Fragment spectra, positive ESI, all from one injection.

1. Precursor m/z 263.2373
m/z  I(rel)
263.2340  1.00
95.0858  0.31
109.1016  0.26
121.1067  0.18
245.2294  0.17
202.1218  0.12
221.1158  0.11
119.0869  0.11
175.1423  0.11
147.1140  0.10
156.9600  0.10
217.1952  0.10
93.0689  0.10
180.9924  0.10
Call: Neutral losses: C2H6O to 217.1952. By mass alone: 109.1016 C8H13+, 95.0858 C7H11+. No formula scored well. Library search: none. Retention time: 7.7 min.

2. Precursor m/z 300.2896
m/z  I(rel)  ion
300.2885  1.00  precursor
270.2789  0.15  C17H36NO+ loss of CH2O
282.2784  0.11  C18H36NO+ loss of H2O
254.2840  0.04  C17H36N+ loss of CH2O2
255.2883  0.03
123.1167  0.02  C9H15+
271.2771  0.02
298.3464  0.01
240.2640  0.01
88.1028  0.01
270.2321  0.01
252.2608  0.01
113.0941  0.01
269.0401  0.01
Call: C18H38NO2+; most likely C18H37NO2 as [M+H]+. No structure assigned. Estimated probability 0.78. Retention time: 7.4 min.

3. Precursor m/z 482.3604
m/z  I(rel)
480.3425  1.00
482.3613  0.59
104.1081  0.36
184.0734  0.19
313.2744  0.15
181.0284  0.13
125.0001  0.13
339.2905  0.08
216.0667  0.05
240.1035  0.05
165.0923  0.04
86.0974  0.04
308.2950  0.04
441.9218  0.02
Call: The ion is C24H53NO6P+. Retention time: 7.8 min.

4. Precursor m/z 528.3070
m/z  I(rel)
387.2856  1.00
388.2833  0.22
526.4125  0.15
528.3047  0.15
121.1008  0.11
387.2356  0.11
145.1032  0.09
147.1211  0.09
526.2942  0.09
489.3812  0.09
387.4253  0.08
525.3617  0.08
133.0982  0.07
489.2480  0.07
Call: Ion formula probably C27H47NO7P+. Retention time: 7.3 min.

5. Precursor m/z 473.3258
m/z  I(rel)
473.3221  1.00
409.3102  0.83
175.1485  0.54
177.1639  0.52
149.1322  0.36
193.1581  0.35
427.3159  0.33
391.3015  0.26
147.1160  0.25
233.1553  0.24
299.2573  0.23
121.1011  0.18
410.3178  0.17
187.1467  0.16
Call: Neutral losses: CH2O2 + H2O to 409.3102. By mass alone: 149.1322 C11H17+, 121.1011 C9H13+. No formula scored well. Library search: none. Retention time: 7.3 min.

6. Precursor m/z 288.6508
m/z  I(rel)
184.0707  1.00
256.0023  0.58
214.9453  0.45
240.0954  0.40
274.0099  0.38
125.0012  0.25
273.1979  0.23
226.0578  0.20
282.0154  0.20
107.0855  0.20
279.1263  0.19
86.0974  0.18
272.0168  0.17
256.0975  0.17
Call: No formula scored well. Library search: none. Retention time: 7.3 min.

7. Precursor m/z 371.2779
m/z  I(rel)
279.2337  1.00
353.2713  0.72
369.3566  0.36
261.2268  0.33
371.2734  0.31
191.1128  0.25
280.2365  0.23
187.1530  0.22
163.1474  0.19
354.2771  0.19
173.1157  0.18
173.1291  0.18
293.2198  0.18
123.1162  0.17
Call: Ion formula probably C21H39O5+. This scan alone may not settle the call. Retention time: 7.6 min.

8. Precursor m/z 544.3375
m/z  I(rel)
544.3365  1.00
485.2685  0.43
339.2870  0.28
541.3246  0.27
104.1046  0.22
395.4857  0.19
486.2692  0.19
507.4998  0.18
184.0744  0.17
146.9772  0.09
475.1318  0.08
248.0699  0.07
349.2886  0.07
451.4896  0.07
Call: Ion formula probably C26H52NNaO7P+. Retention time: 7.8 min.

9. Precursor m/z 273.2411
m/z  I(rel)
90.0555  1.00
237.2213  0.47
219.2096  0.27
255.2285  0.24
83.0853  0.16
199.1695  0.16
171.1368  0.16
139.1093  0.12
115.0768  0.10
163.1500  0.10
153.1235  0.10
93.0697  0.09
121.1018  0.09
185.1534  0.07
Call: Ion formula probably C16H33O3+. This scan alone may not settle the call. Retention time: 7.3 min.

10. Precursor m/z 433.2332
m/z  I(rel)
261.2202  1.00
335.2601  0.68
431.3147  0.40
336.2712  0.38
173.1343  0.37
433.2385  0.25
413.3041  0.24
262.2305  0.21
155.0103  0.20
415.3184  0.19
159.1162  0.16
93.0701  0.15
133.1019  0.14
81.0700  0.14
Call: By mass alone: 159.1162 C12H15+, 93.0701 C7H9+, 81.0700 C6H9+. No formula scored well. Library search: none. Retention time: 7.4 min.

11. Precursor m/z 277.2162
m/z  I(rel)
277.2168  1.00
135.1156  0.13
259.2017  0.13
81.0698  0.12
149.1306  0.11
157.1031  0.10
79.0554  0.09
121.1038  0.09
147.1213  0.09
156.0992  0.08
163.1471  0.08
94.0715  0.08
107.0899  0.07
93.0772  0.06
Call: The ion is C18H29O2+. Retention time: 7.8 min.

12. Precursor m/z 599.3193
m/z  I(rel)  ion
339.2892  1.00  C21H39O3+
340.2922  0.28
581.3096  0.11  C27H50O11P+ loss of H2O
155.0090  0.11
582.3276  0.07
265.2568  0.07
596.2721  0.07
109.1001  0.06
104.1026  0.05
184.0833  0.04
261.0371  0.04  C6H14O9P+
560.7979  0.04
597.2657  0.04
427.3039  0.03
Call: Probably LPI 18:1, C27H51O12P, as [M+H]+. Estimated probability 0.75. Retention time: 7.8 min.

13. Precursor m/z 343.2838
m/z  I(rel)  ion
279.2308  1.00  C18H31O2+ loss of C2H8O2
297.2437  0.30
261.2211  0.25  C18H29O+ loss of C2H10O3
95.0854  0.23  C7H11+
343.2822  0.23  precursor
280.2340  0.17
123.1157  0.16
161.1315  0.15  C12H17+
325.2758  0.14
121.1014  0.12  C9H13+
201.1480  0.10  C11H21O3+
81.0688  0.09
147.1156  0.09
111.0809  0.08  C7H11O+
Call: C20H39O4+; most likely C20H38O4 as [M+H]+. No structure assigned. Class: Fatty Acyls. Estimated probability 0.81. Retention time: 7.9 min.

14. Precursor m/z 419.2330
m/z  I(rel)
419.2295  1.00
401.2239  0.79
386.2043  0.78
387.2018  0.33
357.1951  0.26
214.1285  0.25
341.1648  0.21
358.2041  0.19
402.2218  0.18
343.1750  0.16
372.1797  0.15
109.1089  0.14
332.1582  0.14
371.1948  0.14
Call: No formula scored well. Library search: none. Retention time: 7.4 min.

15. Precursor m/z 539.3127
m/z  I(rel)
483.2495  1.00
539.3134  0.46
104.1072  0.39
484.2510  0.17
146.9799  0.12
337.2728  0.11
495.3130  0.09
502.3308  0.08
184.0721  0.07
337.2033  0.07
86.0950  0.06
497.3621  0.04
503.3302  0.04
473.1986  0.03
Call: Neutral losses: C4H8 to 483.2495. By mass alone: 104.1072 C5H14NO+. Commonly read as 104.1072 (choline), though other structures fit. No formula scored well. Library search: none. Retention time: 7.3 min.

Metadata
Organism or sample type: Mus musculus
Instrument: maXis
Project: CalTech murine model autism study
